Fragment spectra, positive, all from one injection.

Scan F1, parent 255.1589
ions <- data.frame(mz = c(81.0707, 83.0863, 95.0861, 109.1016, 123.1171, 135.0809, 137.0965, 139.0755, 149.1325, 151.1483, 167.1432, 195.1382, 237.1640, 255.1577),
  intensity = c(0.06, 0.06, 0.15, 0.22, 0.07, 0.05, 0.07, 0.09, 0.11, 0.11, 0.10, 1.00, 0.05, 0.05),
  ion = c("C6H9+ (loss of C8H14O4)", "C6H11+ (loss of C8H12O4)", "C7H11+ (loss of C7H12O4)", "C8H13+ (loss of C6H10O4)", "C9H15+ (loss of C5H8O4)", "C9H11O+ (loss of C5H12O3)", "C9H13O+ (loss of C5H10O3)", "C8H11O2+ (loss of C6H12O2)", "C11H17+ (loss of C3H6O4)", "C11H19+ (loss of C3H4O4)", "C11H19O+ (loss of C3H4O3)", "C12H19O2+ (loss of C2H4O2)", NA, "C14H23O4+ precursor"))
-> C14H23O4+; most likely C14H22O4 as [M+H]+. No structure assigned. Eluted at 10.5 min.

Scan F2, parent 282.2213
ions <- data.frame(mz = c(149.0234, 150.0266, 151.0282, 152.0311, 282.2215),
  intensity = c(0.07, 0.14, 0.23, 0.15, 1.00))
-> Ion formula C20H28N+; adduct and structure open. Another ion of the same compound would help confirm this. Eluted at 10.6 min.

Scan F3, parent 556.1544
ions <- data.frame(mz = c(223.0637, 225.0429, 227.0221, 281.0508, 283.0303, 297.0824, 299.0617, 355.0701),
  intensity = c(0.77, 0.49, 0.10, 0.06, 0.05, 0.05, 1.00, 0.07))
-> Reads as siloxane background ion. Eluted at 10.7 min.

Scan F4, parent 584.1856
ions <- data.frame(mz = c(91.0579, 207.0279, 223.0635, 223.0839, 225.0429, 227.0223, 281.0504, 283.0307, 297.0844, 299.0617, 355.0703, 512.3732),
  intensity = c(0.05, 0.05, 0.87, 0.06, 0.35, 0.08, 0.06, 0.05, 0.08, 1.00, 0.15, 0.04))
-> Reads as siloxane background ion. Eluted at 10.7 min.

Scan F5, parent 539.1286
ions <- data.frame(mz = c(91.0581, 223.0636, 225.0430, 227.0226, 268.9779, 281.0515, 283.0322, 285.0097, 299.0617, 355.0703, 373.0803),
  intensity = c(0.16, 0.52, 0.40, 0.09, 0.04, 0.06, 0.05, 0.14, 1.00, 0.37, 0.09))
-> Reads as siloxane background ion. Eluted at 10.7 min.

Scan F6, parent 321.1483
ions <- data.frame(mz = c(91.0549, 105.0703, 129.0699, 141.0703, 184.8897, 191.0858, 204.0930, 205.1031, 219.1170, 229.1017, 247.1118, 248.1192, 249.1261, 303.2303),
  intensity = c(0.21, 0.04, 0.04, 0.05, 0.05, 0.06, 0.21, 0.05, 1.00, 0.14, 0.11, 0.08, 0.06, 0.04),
  ion = c("C7H7+", "C8H9+", "C10H9+ (loss of C11H12O3)", "C11H9+ (loss of C10H12O3)", NA, "C15H11+ (loss of C6H10O3)", "C16H12+•", NA, "C17H15+ (loss of C4H6O3)", "C18H13+ (loss of C3H8O3)", "C18H15O+ (loss of C3H6O2)", NA, NA, NA))
-> Best ion formula, uncertain: C21H21O3+. Eluted at 10.7 min.

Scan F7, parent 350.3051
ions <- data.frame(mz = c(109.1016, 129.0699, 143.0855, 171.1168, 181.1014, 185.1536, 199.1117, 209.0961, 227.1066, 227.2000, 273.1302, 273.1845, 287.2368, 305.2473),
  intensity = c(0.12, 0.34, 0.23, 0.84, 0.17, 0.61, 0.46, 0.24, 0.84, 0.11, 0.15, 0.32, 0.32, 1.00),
  ion = c("C8H13+", "C10H9+", "C11H11+", "C13H15+ (loss of C9H25NO2)", NA, "C11H21O2+ (loss of C11H19N)", NA, NA, NA, NA, NA, NA, "C20H31O+ (loss of C2H9NO)", "C20H33O2+ (loss of C2H7N)"))
-> Best ion formula, uncertain: C22H40NO2+. Eluted at 10.7 min.

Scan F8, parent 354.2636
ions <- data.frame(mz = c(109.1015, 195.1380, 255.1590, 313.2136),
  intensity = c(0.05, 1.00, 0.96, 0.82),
  ion = c("C8H13+", "C12H19O2+ (loss of C8H17NO2)", "C14H23O4+ (loss of C6H13N)", NA))
-> C20H36NO4+; most likely C20H32O4 as [M+NH4]+. No structure assigned. Eluted at 10.8 min.

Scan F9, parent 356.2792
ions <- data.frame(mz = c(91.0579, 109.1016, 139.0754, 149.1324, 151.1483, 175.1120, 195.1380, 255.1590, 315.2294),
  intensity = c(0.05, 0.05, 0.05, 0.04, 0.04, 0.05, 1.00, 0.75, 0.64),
  ion = c(NA, "C8H13+", "C8H11O2+", "C11H17+", "C11H19+", "C12H15O+ (loss of C8H23NO3)", "C12H19O2+ (loss of C8H19NO2)", "C14H23O4+ (loss of C6H15N)", NA))
-> C20H38NO4+; most likely C20H34O4 as [M+NH4]+. No structure assigned. Eluted at 10.9 min.

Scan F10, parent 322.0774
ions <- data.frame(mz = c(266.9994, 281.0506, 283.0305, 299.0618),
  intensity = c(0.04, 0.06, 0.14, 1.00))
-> Reads as siloxane background ion. Eluted at 11.0 min.

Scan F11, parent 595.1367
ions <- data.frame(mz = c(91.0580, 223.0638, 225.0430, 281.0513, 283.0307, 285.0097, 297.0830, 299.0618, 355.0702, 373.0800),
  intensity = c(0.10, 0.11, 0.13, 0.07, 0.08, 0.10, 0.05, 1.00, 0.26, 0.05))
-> Reads as siloxane background ion. Eluted at 11.0 min.

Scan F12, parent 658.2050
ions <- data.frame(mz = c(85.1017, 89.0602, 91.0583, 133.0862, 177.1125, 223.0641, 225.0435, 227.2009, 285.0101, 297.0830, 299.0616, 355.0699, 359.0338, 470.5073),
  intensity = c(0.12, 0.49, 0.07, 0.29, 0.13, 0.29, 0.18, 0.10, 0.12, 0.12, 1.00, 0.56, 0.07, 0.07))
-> Reads as siloxane background ion. A better scan would help confirm this. Eluted at 11.0 min.

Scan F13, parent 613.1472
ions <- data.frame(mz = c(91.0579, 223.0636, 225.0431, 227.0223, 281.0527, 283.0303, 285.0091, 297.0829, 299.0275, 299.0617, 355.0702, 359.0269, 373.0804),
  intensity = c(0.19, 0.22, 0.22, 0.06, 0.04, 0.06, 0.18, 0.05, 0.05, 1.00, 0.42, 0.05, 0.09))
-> Reads as siloxane background ion. Eluted at 11.0 min.

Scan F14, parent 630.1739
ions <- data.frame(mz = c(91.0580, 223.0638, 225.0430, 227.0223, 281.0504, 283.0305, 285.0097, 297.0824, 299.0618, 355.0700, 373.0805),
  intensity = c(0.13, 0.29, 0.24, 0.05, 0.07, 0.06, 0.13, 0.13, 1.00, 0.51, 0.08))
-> Reads as siloxane background ion. Eluted at 11.0 min.

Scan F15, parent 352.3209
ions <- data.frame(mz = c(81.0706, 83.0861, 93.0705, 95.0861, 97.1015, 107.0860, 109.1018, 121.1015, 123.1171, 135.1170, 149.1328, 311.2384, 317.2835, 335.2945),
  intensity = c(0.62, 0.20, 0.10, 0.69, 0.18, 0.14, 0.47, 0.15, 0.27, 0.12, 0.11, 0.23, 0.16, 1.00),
  ion = c("C6H9+", "C6H11+", "C7H9+", "C7H11+", "C7H13+", "C8H11+", "C8H13+", "C9H13+", "C9H15+", "C10H15+", "C11H17+", NA, "C22H37O+ (loss of H2O + NH3)", "C22H39O2+ (loss of NH3)"))
-> Tentatively the lipid FA 22:3 (C22H38O2, [M+NH4]+). Eluted at 11.0 min.

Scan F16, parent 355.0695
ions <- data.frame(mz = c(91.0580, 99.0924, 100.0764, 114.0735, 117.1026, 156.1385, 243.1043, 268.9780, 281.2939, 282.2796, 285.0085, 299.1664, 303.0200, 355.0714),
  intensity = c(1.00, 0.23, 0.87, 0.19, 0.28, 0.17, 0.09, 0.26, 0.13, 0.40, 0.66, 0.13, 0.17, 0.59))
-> Small ions: 117.1026 C5H13N2O+, 100.0764 C5H10NO+, 99.0924 C5H11N2+. Eluted at 11.0 min.

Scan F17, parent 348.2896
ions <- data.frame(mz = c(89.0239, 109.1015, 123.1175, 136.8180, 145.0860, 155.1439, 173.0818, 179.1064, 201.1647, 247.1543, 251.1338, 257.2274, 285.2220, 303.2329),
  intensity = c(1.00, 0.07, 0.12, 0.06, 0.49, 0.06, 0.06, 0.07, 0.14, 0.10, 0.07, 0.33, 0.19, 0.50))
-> Best ion formula, uncertain: C22H38NO2+. Eluted at 11.1 min.

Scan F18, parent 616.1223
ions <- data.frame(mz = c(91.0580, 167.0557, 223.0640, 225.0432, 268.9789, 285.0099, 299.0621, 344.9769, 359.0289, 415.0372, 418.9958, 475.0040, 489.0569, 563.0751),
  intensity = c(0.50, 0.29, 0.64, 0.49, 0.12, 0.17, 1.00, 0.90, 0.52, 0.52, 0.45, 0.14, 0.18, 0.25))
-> Reads as siloxane background ion. Eluted at 11.1 min.

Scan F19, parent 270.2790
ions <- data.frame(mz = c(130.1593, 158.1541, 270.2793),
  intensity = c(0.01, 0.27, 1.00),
  ion = c("C8H20N+ (loss of C9H16O)", "C9H20NO+ (loss of C8H16)", "C17H36NO+ precursor"))
-> C17H36NO+; most likely C17H35NO as [M+H]+. No structure assigned. Eluted at 11.2 min.
Possible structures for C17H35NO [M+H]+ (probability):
  7-methyl-N-octyloctanamide, CCCCCCCCNC(=O)CCCCCC(C)C (0.28)
  N-octylnonanamide, CCCCCCCCNC(=O)CCCCCCCC (0.16)
  none of these (0.56)

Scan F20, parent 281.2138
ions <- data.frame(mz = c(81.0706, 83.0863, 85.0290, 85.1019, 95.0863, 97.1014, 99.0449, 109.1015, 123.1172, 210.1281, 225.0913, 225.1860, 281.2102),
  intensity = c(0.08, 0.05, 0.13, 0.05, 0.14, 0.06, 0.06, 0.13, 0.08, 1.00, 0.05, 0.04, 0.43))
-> Small ions: 99.0449 C5H7O2+, 95.0863 C7H11+, 85.1019 C6H13+, 83.0863 C6H11+, 81.0706 C6H9+. Eluted at 11.2 min.

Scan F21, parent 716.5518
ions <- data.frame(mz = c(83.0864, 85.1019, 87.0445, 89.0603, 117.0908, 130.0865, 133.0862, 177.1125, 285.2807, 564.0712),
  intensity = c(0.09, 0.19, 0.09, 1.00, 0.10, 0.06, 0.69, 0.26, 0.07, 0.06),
  ion = c("C6H11+", "C6H13+", "C4H7O2+", "C4H9O2+", "C6H13O2+", NA, "C6H13O3+", "C8H17O4+", NA, NA))
-> [M+NH4]+ of C36H74O12; a weak lead is CCCCCCCCCCCCCCOCCOCCOCCOCCOCCOCCOCCOCCOCCOCCOCCO or something close to it. Likely class: Organooxygen compounds. Eluted at 11.3 min.
Possible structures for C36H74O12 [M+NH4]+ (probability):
  CCCCCCCCCCCCCCOCCOCCOCCOCCOCCOCCOCCOCCOCCOCCOCCO (0.54)
  none of these (0.46)

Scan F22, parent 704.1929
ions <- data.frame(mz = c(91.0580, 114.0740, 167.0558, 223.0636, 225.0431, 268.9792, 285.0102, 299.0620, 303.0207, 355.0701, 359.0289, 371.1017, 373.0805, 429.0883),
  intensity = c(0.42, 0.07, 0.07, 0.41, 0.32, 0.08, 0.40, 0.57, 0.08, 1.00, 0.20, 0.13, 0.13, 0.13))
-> Reads as siloxane background ion. Eluted at 11.3 min.

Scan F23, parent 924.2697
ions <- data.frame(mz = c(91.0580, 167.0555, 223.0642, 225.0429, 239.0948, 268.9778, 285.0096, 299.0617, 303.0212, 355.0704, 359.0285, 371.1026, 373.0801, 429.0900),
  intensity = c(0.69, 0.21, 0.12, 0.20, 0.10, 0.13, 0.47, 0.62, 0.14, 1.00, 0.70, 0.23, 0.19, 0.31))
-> Reads as siloxane background ion. Eluted at 11.3 min.

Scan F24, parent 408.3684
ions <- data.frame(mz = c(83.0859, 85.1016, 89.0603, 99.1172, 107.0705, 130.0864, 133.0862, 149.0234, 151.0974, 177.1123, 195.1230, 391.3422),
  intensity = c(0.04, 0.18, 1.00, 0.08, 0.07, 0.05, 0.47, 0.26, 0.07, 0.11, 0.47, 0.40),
  ion = c("C6H11+", "C6H13+", NA, "C7H15+", "C4H11O3+", NA, NA, NA, "C6H15O4+", NA, "C8H19O5+", "C22H47O5+ (loss of NH3)"))
-> [M+NH4]+ of C22H46O5; a weak lead is 2-[2-[2-(2-tetradecoxyethoxy)ethoxy]ethoxy]ethanol, CCCCCCCCCCCCCCOCCOCCOCCOCCO or something close to it. Likely class: Organooxygen compounds. Eluted at 11.4 min.
Possible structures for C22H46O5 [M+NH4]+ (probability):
  2-[2-[2-(2-tetradecoxyethoxy)ethoxy]ethoxy]ethanol, CCCCCCCCCCCCCCOCCOCCOCCOCCO (0.67)
  none of these (0.33)

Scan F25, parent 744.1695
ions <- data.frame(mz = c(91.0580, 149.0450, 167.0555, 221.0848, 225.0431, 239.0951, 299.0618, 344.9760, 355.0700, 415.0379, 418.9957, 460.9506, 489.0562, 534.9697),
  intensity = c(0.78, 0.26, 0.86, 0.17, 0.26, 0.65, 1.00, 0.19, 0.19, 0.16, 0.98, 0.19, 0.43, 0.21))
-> Reads as siloxane background ion. Eluted at 11.4 min.

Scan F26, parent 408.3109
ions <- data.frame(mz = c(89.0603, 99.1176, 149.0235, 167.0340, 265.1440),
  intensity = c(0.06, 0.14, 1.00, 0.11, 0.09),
  ion = c(NA, "C7H15+", "C8H5O3+", "C8H7O4+", "C15H21O4+ (loss of C9H21N)"))
-> C24H42NO4+; most likely C24H38O4 as [M+NH4]+. No structure assigned. Eluted at 11.4 min.

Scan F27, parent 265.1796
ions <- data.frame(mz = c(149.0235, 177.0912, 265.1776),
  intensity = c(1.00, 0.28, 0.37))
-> Best ion formula, uncertain: C16H25O3+. Much of the strong signal is not assigned to this ion. Eluted at 11.4 min.

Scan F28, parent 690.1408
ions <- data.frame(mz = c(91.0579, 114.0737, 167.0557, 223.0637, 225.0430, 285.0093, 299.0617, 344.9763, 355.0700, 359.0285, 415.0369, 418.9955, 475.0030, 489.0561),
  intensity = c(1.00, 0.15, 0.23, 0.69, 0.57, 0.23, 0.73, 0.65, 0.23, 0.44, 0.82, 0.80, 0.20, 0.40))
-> Reads as siloxane background ion. Eluted at 11.4 min.

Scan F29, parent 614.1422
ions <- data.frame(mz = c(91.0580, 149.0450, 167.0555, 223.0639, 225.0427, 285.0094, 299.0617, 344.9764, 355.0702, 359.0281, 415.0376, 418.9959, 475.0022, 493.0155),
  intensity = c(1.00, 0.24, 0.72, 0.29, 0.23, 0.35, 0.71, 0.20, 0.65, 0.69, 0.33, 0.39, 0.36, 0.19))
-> Reads as siloxane background ion. Eluted at 11.5 min.

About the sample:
Source given for the study: environmental samples
MS platform: Q Exactive
Sample metadata: method: acidic mobile phase; material: seawater dissolved organic matter; setting: surface seawater, pier
Project: 2D-DOM I
Tags: DOM, Metabolomics, Non-targted Metabolomics
MassIVE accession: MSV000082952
